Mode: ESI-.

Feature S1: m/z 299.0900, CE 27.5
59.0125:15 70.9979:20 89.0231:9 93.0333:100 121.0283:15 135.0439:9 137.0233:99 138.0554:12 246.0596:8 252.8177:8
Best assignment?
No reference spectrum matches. No confident formula.

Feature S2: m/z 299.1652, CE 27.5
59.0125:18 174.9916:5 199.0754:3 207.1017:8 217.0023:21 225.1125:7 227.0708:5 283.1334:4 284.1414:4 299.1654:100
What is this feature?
Ion C19H23O3-, likely [M-H]- of C19H24O3; structure open.

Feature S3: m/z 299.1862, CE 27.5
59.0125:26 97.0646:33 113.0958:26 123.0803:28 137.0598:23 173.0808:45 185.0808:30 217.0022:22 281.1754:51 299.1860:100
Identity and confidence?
Ion C16H27O5-, likely [M-H]- of C16H28O5; structure open.

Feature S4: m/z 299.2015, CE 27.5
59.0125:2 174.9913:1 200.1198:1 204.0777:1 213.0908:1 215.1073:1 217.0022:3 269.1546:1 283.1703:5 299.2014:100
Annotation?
The ion is C20H27O2-.

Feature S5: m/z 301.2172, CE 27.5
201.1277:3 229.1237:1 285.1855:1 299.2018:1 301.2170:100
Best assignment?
Ion C20H29O2-, likely [M-H]- of C20H30O2; structure open.

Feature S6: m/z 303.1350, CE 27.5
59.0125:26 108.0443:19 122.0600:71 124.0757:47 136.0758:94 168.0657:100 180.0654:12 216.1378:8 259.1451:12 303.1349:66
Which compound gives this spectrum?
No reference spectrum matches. No confident formula. Losses from the precursor: CO2 to 259.1451.

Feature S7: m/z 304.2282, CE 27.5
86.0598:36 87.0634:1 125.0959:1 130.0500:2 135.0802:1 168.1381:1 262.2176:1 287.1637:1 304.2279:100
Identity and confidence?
Ion C19H30NO2-, likely [M-H]- of C19H31NO2; structure open.

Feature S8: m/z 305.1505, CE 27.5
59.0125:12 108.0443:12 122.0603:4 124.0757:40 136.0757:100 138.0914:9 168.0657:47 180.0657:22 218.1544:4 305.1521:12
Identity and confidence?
Tentative composition C16H21N2O4-. This spectrum alone may not be enough to confirm it.

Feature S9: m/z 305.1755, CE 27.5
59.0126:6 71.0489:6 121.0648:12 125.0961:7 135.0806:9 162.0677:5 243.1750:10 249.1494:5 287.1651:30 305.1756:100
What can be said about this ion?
The ion is C18H25O4-.

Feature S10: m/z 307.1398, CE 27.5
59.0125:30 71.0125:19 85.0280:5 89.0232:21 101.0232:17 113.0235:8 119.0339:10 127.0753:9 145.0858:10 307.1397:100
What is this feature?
Tentative composition C13H23O8-. This spectrum alone may not be enough to confirm it.

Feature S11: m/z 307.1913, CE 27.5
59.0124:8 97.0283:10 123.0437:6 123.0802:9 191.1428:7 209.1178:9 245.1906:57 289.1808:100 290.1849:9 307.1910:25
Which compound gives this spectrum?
Tentative composition C18H27O4-. This spectrum alone may not be enough to confirm it.

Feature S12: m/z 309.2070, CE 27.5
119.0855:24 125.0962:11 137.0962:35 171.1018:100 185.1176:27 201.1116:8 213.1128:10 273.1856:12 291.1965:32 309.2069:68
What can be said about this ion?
Tentative composition C18H29O4-. This spectrum alone may not be enough to confirm it.

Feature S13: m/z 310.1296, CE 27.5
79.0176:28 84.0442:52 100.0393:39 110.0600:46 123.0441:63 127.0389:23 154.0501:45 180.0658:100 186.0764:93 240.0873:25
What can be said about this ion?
Ion C15H20NO6-, likely [M-H]- of C15H21NO6; structure open.

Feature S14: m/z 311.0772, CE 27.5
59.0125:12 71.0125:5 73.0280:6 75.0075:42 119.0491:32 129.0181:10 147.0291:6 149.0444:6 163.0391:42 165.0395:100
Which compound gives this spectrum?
Tentative composition C14H15O8-. This spectrum alone may not be enough to confirm it.

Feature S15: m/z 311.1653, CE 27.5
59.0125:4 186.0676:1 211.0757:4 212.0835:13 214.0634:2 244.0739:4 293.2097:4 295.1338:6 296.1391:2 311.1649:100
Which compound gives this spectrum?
Ion C20H23O3-, likely [M-H]- of C20H24O3; structure open.

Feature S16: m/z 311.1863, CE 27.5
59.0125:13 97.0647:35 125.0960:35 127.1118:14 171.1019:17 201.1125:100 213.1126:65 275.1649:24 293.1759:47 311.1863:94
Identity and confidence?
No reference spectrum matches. No confident formula. Losses from the precursor: H2O to 293.1759, 2 H2O to 275.1649.

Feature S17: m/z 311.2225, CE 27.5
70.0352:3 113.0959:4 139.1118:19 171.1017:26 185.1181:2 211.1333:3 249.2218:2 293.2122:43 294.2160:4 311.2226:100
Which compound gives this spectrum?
Tentative composition C18H31O4-. This spectrum alone may not be enough to confirm it.

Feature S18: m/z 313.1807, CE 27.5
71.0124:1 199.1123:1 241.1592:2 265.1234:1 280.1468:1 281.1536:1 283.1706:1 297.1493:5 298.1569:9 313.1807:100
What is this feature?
Ion C20H25O3-, likely [M-H]- of C20H26O3; structure open.

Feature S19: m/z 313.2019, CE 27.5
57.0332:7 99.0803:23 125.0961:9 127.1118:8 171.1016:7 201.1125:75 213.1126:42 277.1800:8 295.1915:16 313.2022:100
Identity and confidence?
The ion is C17H29O5-.

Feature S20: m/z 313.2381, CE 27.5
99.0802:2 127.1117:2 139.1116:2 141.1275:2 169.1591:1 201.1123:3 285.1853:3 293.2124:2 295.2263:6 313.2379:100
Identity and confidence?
The ion is C18H33O4-.

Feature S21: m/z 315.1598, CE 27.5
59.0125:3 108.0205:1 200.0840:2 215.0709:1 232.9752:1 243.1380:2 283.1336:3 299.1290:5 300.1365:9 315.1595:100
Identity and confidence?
Tentative composition C19H23O4-.

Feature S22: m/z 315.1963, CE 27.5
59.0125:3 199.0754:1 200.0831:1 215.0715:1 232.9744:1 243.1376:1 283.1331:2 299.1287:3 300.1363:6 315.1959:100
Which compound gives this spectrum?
Ion C20H27O3-, likely [M-H]- of C20H28O3; structure open.

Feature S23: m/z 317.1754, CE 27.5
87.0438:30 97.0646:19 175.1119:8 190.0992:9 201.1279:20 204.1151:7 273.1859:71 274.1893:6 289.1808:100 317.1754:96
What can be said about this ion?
Ion C19H25O4-, likely [M-H]- of C19H26O4; structure open.

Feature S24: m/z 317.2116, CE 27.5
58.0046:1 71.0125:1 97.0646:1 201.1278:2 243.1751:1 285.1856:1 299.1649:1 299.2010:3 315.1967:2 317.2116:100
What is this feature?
Tentative composition C20H29O3-.

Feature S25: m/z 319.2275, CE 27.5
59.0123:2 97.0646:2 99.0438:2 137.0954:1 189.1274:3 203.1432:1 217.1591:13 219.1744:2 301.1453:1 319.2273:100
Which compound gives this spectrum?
Tentative composition C20H31O3-.

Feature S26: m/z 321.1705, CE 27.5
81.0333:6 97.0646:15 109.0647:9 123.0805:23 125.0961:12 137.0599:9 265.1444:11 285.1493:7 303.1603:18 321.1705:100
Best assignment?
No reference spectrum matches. No confident formula. Losses from the precursor: H2O to 303.1603, 2 H2O to 285.1493.

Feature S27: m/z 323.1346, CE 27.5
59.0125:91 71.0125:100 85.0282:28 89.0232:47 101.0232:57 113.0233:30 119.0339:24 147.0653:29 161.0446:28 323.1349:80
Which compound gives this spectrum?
Tentative composition C13H23O9-. This spectrum alone may not be enough to confirm it.

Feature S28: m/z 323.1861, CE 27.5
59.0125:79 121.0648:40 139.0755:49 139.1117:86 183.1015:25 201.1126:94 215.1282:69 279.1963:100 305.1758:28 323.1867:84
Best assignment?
The ion is C18H27O5-.

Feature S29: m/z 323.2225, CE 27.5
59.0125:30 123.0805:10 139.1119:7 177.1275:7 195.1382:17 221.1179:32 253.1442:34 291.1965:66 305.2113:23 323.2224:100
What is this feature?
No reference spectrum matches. No confident formula. Losses from the precursor: CH4O to 291.1965.

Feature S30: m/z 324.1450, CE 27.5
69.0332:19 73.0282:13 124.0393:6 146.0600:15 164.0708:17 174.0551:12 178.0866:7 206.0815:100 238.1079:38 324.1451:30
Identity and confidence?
Tentative composition C16H22NO6-.

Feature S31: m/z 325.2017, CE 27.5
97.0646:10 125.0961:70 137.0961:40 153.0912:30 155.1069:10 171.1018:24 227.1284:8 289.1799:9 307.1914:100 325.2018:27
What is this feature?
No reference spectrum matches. No confident formula. Losses from the precursor: H2O to 307.1914.

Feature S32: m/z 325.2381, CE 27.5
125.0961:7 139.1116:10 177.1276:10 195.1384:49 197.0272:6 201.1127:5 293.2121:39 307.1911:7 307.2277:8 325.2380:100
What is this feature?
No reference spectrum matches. No confident formula. Losses from the precursor: H2O to 307.2277, CH4O to 293.2121.

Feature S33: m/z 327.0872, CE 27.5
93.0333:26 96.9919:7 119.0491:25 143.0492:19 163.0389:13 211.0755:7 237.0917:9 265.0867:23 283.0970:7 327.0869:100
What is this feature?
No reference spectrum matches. No confident formula. Losses from the precursor: CO2 to 283.0970.

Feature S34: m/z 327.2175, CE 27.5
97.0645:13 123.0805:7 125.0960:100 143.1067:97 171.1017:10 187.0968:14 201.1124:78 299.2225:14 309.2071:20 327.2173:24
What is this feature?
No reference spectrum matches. No confident formula. Losses from the precursor: H2O to 309.2071, CO to 299.2225.

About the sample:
Study organism: Hydrangea macrophylla
Instrument: Q Exactive
Project: Reference metabolome of Hydrangea macrophylla, several tissues, redundant spectra removed
